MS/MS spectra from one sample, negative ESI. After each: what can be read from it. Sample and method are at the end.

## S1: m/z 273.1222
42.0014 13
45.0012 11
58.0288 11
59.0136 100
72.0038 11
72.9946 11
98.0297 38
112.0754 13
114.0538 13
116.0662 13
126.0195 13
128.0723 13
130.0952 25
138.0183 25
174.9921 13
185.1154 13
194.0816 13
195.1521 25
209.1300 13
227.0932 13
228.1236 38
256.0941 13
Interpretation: Low-mass fragments fit 72.9946 C2HO3-, 59.0136 C2H3O2-, 58.0288 C2H4NO-. Formula: undetermined. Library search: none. It comes off at 295 s.

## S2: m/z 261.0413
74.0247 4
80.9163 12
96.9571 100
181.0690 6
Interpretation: Tentative formulas, best first: C10H11ClFN2O3- (score 0.22, explains 72%). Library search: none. It comes off at 292 s.

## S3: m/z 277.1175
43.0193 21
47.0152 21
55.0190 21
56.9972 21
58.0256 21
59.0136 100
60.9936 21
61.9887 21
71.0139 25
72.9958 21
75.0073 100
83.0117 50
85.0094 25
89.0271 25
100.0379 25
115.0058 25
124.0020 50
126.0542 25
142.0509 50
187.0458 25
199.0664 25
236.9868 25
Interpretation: Low-mass fragments fit 71.0139 C3H3O2-, 59.0136 C2H3O2-, 56.9972 C2HO2-, 55.0190 C3H3O-, 43.0193 C2H3O-. Formula: undetermined. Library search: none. It comes off at 295 s.

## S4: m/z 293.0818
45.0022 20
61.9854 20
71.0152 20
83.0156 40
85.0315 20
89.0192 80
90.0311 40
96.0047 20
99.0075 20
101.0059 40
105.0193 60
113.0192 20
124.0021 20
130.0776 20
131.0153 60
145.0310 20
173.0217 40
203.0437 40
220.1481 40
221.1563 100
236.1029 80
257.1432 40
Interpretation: Neutral losses: C6H12O6 to 113.0192. Low-mass fragments fit 105.0193 C3H5O4-, 85.0315 C4H5O2-, 83.0156 C4H3O2-, 71.0152 C3H3O2-. Formula: undetermined. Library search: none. It comes off at 293 s.

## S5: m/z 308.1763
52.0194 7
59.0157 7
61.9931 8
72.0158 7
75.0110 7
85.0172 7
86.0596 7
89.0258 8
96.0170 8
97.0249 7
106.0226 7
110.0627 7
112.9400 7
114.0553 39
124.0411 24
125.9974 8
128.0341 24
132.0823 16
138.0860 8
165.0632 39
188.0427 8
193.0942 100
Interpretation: Low-mass fragments fit 75.0110 C2H3O3-, 59.0157 C2H3O2-, 52.0194 C3H2N-. Formula: undetermined. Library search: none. It comes off at 295 s.

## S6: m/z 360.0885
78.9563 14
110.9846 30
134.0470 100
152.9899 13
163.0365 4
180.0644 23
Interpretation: Formula: undetermined. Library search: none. It comes off at 293 s.

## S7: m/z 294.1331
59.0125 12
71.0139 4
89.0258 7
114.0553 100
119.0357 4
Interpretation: Ion formula probably C15H20NO5-. It comes off at 292 s.
Annotated peaks: m/z 119.0357 C4H7O4- (loss of C11H13NO); m/z 114.0553 C5H8NO2- (loss of C10H12O3); m/z 89.0258 C3H5O3-; m/z 71.0139 C3H3O2-

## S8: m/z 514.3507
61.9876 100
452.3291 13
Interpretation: Tentative formulas, best first: C31H48NO5- (score 0.61, explains 94%). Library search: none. It comes off at 295 s.

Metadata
Organism or sample type: Haliotis discus hannai
Mass spectrometer: ABI Sciex 5600 TripleTOF
Acclimation: 30 °C for 62 days
Material: hepatopancreas
Method: negative ion mode, HILIC
Treatment: 31 °C acute heat for 3 hours
Sample metadata: heat exposure: group H exposure to 31°C for 3hours; chromatography: HILIC; Acquity UPLC BEH Amide (100 x 2.1mm, 1.7µm)
Data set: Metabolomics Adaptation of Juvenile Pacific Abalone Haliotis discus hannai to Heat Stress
